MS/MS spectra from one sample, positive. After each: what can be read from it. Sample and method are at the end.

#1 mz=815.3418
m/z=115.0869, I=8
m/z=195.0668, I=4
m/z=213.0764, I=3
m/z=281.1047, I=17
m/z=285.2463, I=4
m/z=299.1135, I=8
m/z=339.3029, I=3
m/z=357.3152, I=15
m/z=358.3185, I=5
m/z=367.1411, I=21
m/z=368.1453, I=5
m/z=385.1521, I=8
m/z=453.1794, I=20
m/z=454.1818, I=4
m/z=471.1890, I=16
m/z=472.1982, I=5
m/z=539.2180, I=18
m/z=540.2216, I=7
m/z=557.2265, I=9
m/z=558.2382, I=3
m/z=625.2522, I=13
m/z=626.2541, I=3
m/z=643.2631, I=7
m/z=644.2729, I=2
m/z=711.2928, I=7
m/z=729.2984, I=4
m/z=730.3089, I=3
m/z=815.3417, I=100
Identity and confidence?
Small ions: 115.0869 C5H11N2O+. RT = 6.0 min

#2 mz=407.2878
m/z=46.9267, I=1
m/z=82.9851, I=1
m/z=96.0390, I=1
m/z=115.0822, I=1
m/z=120.0482, I=1
m/z=122.0342, I=1
m/z=136.0617, I=2
m/z=150.0876, I=3
m/z=151.0851, I=1
m/z=153.0561, I=1
m/z=170.0165, I=1
m/z=177.1004, I=1 (C8H14N2NaO+)
m/z=193.0950, I=3 (C8H14N2NaO2+)
m/z=194.0784, I=12 (C8H13NNaO3+)
m/z=195.0798, I=2
m/z=196.0866, I=1
m/z=201.0955, I=1
m/z=211.1055, I=7 (C8H16N2NaO3+ loss of C13H24O)
m/z=211.1555, I=1
m/z=212.1104, I=1
m/z=281.2030, I=1
m/z=292.9133, I=1
m/z=293.2060, I=1
m/z=304.3525, I=1
m/z=344.8070, I=1
m/z=347.2649, I=1 (C19H36N2NaO2+ loss of C2H4O2)
m/z=389.2759, I=1 (C21H38N2NaO3+ loss of H2O)
m/z=407.2871, I=100 (C21H40N2NaO4+ (precursor))
What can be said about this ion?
C21H40N2NaO4+; most likely C21H40N2O4 as [M+Na]+. No structure assigned. RT = 6.0 min

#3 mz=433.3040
m/z=106.0804, I=1
m/z=110.0672, I=1
m/z=112.0760, I=1 (C6H10NO+)
m/z=120.0789, I=1 (C6H11NNa+)
m/z=122.0958, I=1 (C8H12N+)
m/z=136.9300, I=1
m/z=150.0897, I=4
m/z=151.0863, I=2 (C8H11N2O+)
m/z=152.0578, I=1
m/z=154.9456, I=1
m/z=155.0098, I=1
m/z=166.0839, I=2 (C7H13NNaO2+)
m/z=176.0701, I=1 (C10H10NO2+)
m/z=186.9129, I=1
m/z=193.0954, I=2 (C8H14N2NaO2+)
m/z=194.0789, I=11 (C8H13NNaO3+)
m/z=195.0825, I=1
m/z=211.1062, I=3 (C10H15N2O3+)
m/z=259.9491, I=1
m/z=280.2596, I=1 (C16H35NNaO+ loss of C7H7NO3)
m/z=292.0976, I=1
m/z=299.2649, I=1
m/z=309.2044, I=1
m/z=316.2667, I=1
m/z=326.2684, I=1 (C19H36NO3+ loss of C4H6NNaO)
m/z=381.1009, I=1
m/z=409.1848, I=1
m/z=433.3034, I=100 (C23H42N2NaO4+ (precursor))
What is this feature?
C23H42N2NaO4+; most likely C23H42N2O4 as [M+Na]+. No structure assigned. This scan alone may not settle the call. RT = 6.3 min

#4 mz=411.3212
m/z=93.0680, I=5
m/z=95.0499, I=10 (C6H7O+)
m/z=95.0896, I=5
m/z=102.0530, I=6
m/z=108.8543, I=5
m/z=109.1063, I=5
m/z=112.0757, I=100 (C6H10NO+)
m/z=113.0790, I=10
m/z=114.0858, I=5
m/z=114.1034, I=5
m/z=126.0902, I=6 (C7H12NO+)
m/z=129.1027, I=15 (C6H13N2O+)
m/z=130.0868, I=18 (C6H12NO2+)
m/z=135.1084, I=5
m/z=144.1179, I=5
m/z=152.0564, I=7
m/z=154.0885, I=12
m/z=155.0890, I=5
m/z=158.0938, I=9
m/z=171.1123, I=6 (C8H15N2O2+)
m/z=172.0955, I=30 (C8H14NO3+)
m/z=189.1231, I=42 (C8H17N2O3+)
m/z=202.0582, I=5
m/z=262.0881, I=5
m/z=271.2242, I=9
m/z=282.2773, I=15 (C18H36NO+ loss of C5H7NO3)
m/z=283.2853, I=5
m/z=316.1701, I=5
Identity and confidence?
Best ion formula, uncertain: C23H43N2O4+. RT = 6.3 min

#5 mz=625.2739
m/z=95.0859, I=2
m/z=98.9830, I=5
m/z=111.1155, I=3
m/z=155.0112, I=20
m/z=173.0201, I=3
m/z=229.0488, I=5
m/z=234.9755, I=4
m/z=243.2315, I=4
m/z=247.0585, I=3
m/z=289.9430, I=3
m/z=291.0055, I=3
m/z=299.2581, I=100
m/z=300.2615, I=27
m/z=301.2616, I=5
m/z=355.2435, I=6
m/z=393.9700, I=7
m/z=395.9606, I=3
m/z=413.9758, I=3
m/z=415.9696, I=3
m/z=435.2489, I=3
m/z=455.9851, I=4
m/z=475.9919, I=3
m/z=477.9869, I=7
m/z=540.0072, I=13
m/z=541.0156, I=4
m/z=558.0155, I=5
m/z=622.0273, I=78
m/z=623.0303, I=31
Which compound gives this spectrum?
C24H51O14P2+; most likely C24H50O14P2 as [M+H]+. No structure assigned. Much of the strong signal is not assigned to this ion. RT = 6.5 min

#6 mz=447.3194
m/z=150.0898, I=4
m/z=151.0860, I=1 (C8H11N2O+)
m/z=193.0951, I=2 (C8H14N2NaO2+)
m/z=194.0788, I=12 (C8H13NNaO3+)
m/z=195.0835, I=1
m/z=211.1060, I=4
m/z=445.3017, I=1
m/z=447.3192, I=100 (C24H44N2NaO4+ (precursor))
Best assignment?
C24H44N2NaO4+; most likely C24H44N2O4 as [M+Na]+. No structure assigned. RT = 6.5 min

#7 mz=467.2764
m/z=81.0731, I=3
m/z=85.1000, I=3
m/z=95.0841, I=9
m/z=97.0995, I=4
m/z=98.9828, I=20
m/z=105.0693, I=3
m/z=109.1011, I=5 (C8H13+)
m/z=123.1178, I=9
m/z=135.1169, I=3
m/z=137.1310, I=6
m/z=155.0109, I=54 (C3H8O5P+)
m/z=156.0175, I=3
m/z=165.1624, I=3
m/z=173.0228, I=6
m/z=229.0475, I=7 (C6H14O7P+)
m/z=243.2318, I=6 (C15H31O2+)
m/z=296.2997, I=3
m/z=299.2574, I=100 (C18H35O3+ loss of C4H9O5P)
m/z=300.2554, I=3
m/z=310.0972, I=3
m/z=311.2600, I=3
m/z=313.2738, I=54 (C19H37O3+ loss of C3H7O5P)
m/z=314.2771, I=9
m/z=325.2690, I=8
m/z=338.0854, I=3
m/z=382.9749, I=3
m/z=449.2713, I=5
m/z=463.2810, I=3
What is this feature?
Best ion formula, uncertain: C22H44O8P+. RT = 6.5 min

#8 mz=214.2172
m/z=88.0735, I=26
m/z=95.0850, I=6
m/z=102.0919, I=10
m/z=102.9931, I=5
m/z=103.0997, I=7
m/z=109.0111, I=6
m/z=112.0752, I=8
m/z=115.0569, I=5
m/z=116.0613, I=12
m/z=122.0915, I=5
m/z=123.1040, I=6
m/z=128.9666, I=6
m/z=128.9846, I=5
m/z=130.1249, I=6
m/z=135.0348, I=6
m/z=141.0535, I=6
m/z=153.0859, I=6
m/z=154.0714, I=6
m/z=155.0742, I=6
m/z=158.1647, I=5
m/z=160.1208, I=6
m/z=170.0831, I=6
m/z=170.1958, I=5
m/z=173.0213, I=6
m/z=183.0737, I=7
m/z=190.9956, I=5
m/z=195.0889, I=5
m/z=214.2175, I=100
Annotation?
Small ions: 102.0919 C5H12NO+. RT = 6.6 min

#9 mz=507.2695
m/z=95.0859, I=5 (C7H11+)
m/z=97.1019, I=5 (C7H13+)
m/z=109.1001, I=4
m/z=115.0357, I=3
m/z=123.1173, I=3
m/z=129.1013, I=3
m/z=151.1553, I=3
m/z=176.9930, I=49 (C3H7NaO5P+)
m/z=195.0034, I=100 (C3H9NaO6P+)
m/z=196.0098, I=6
m/z=197.0101, I=4
m/z=221.2251, I=4
m/z=239.2415, I=3
m/z=257.2034, I=3
m/z=269.0411, I=17
m/z=293.2094, I=5 (C16H30NaO3+)
m/z=308.9434, I=3
m/z=311.2556, I=5
m/z=313.2738, I=90 (C19H37O3+ loss of C3H8NaO6P)
m/z=314.2764, I=24
m/z=315.2791, I=7
m/z=353.2646, I=7 (C19H38NaO4+ loss of C3H7O5P)
m/z=415.2195, I=18 (C19H37NaO6P+ loss of C3H8O3)
m/z=416.2177, I=4
m/z=433.2271, I=8
m/z=453.1864, I=4
m/z=489.2628, I=9
m/z=507.2692, I=77 (C22H45NaO9P+ (precursor))
Annotation?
Likely the lipid LPG 16:0 (C22H45O9P, [M+Na]+). RT = 6.6 min

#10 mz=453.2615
m/z=89.0573, I=9
m/z=95.0849, I=16 (C7H11+)
m/z=98.9849, I=26 (H4O4P+)
m/z=109.1018, I=27 (C8H13+)
m/z=111.0421, I=15
m/z=111.1143, I=9
m/z=123.0797, I=7 (C8H11O+)
m/z=145.1211, I=8 (C8H17O2+)
m/z=148.0633, I=8
m/z=149.0992, I=7
m/z=151.0780, I=6
m/z=153.9948, I=7
m/z=155.0104, I=100 (C3H8O5P+)
m/z=155.0706, I=14 (C8H11O3+)
m/z=161.0251, I=7
m/z=163.1257, I=7
m/z=166.0907, I=19
m/z=191.1053, I=14 (C12H15O2+)
m/z=245.1158, I=7
m/z=267.1783, I=6
m/z=282.2778, I=8
m/z=285.2385, I=7
m/z=293.2068, I=7
m/z=299.2587, I=81 (C18H35O3+ loss of C3H7O5P)
m/z=300.2604, I=22
m/z=313.1610, I=9
m/z=313.2737, I=47 (C19H37O3+ loss of C2H5O5P)
m/z=314.2726, I=18
What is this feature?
Best ion formula, uncertain: C21H42O8P+. Likely class: Glycerophospholipids. RT = 6.7 min

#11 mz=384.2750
m/z=63.9175, I=5
m/z=81.0695, I=7 (C6H9+)
m/z=84.0437, I=29 (C4H6NO+)
m/z=102.0537, I=27
m/z=102.0731, I=6
m/z=106.8990, I=6
m/z=107.0848, I=6 (C8H11+)
m/z=115.0845, I=6
m/z=119.9069, I=5
m/z=121.0974, I=5
m/z=123.1198, I=6
m/z=126.0529, I=9
m/z=130.0498, I=100 (C5H8NO3+)
m/z=135.1160, I=13 (C10H15+)
m/z=143.0912, I=6
m/z=148.0603, I=51 (C5H10NO4+)
m/z=149.9610, I=6
m/z=163.1510, I=6
m/z=181.1616, I=5
m/z=221.0650, I=6
m/z=256.2562, I=6
m/z=268.2606, I=8
m/z=293.9932, I=6
m/z=294.2788, I=6 (C19H36NO+ loss of C2H2O4)
m/z=296.2932, I=7 (C19H38NO+ loss of C2O4)
m/z=343.2249, I=31
m/z=344.2252, I=6
m/z=382.3315, I=8
Annotation?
A weak lead: FA 16:1 amide of glutamic acid, C21H37NO5, [M+H]+. RT = 6.7 min

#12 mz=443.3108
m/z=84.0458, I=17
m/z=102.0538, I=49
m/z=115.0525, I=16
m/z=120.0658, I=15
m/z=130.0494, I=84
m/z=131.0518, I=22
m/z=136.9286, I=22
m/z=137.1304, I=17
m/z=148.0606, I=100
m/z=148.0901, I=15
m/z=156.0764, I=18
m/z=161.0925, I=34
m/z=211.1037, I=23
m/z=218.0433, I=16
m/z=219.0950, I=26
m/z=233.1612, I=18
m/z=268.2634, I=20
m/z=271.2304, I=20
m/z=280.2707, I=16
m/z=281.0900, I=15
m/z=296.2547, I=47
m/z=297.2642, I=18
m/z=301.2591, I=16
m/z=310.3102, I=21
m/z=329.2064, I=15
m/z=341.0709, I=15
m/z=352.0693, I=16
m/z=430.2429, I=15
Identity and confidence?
Best ion formula, uncertain: C23H43N2O6+. RT = 6.7 min

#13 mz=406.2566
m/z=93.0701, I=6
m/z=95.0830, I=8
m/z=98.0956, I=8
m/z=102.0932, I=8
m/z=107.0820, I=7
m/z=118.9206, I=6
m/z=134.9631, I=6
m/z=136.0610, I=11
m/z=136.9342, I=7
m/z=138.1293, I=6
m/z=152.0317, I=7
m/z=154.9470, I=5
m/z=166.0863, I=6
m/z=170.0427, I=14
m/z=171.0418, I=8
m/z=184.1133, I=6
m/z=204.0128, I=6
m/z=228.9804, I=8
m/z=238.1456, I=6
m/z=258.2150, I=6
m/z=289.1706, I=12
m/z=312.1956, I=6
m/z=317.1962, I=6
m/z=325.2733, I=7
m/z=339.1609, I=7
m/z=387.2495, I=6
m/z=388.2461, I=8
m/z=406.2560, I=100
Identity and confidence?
Ion formula C21H37NNaO5+; adduct and structure open. This ion alone may not settle the call. RT = 6.7 min

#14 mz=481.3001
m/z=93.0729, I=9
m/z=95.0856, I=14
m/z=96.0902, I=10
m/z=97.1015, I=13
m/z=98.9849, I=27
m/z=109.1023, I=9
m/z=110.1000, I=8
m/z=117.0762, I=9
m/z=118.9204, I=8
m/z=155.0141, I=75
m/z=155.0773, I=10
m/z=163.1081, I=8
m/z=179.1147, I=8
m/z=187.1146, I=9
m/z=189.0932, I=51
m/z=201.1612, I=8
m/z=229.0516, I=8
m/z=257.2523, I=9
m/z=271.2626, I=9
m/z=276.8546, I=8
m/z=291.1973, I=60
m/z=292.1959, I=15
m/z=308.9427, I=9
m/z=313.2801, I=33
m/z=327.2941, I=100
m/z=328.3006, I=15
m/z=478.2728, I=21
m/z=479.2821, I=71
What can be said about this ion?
Small ions: 97.1015 C7H13+, 95.0856 C7H11+. RT = 6.9 min

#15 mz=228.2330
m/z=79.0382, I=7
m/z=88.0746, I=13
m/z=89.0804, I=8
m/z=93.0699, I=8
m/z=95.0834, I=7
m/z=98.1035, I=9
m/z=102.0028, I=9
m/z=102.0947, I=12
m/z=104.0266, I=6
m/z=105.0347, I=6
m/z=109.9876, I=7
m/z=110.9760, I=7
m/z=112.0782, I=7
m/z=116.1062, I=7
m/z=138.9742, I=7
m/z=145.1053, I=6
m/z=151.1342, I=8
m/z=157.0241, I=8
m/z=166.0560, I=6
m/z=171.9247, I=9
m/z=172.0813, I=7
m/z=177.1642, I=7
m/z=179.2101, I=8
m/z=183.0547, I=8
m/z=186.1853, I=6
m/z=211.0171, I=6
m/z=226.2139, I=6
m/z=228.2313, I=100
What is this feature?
Best ion formula, uncertain: C14H30NO+. This spectrum alone may not be enough to confirm it. RT = 7.0 min

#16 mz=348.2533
m/z=71.9714, I=2
m/z=79.0170, I=2
m/z=93.8811, I=2
m/z=95.0823, I=3
m/z=103.0519, I=10
m/z=104.0535, I=4
m/z=120.0804, I=100 (C8H10N+)
m/z=121.0851, I=5
m/z=123.1194, I=2
m/z=131.0495, I=4
m/z=133.0302, I=4
m/z=133.0576, I=2
m/z=149.0600, I=3
m/z=150.0638, I=3
m/z=166.0855, I=13 (C9H12NO2+ loss of C12H22O)
m/z=167.0874, I=3
Identity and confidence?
Ion formula C21H34NO3+; adduct and structure open. This scan alone may not settle the call. RT = 7.1 min

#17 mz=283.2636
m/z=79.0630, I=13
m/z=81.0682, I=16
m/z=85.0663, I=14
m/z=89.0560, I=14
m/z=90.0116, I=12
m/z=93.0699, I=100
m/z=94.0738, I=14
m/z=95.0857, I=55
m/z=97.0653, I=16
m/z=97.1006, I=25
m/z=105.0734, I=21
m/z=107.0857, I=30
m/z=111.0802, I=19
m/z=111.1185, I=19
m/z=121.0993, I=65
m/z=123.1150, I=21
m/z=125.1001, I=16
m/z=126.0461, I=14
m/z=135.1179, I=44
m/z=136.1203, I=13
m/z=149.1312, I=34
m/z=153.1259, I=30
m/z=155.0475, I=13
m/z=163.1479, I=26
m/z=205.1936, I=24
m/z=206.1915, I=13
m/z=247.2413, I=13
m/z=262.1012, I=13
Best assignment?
Ion formula C18H35O2+; adduct and structure open. Much of the strong signal is not assigned to this ion. RT = 7.1 min

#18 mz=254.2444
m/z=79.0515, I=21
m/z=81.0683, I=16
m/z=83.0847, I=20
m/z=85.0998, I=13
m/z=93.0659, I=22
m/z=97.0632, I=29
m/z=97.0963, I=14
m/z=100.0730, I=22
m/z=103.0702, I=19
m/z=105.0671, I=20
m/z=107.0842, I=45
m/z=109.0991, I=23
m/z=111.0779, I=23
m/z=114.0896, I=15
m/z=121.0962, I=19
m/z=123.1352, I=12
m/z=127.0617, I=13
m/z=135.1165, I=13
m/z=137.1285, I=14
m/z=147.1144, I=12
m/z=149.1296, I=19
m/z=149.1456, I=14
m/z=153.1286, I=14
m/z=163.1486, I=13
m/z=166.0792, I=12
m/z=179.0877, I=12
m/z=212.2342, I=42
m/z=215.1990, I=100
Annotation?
Precursor loses C2H2O to 212.2342. RT = 7.3 min

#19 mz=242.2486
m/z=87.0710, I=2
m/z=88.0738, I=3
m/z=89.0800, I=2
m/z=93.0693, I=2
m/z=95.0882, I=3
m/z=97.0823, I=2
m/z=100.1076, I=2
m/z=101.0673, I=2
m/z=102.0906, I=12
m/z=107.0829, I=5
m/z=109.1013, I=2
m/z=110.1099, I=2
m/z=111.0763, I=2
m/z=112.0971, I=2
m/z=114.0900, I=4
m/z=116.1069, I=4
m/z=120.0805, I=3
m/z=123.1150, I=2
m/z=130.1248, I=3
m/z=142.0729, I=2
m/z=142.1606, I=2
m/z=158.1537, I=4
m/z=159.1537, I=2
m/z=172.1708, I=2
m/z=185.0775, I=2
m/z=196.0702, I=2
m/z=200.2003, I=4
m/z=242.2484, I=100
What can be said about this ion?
Best ion formula, uncertain: C15H32NO+. RT = 7.3 min

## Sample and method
Listed for the study as a whole: Staphylococcus aureus, Staphylococcus haemolyticus, Acinetobacter pittii, Pantoea conspicua
MS platform: maXis
Sample: extract: 50% methanol; method: C18 reversed phase, positive mode, maXis Impact; material: bacterial isolate extract
Title: Metabolome vs Metagenome Project
Tags: Bacteria, ISS
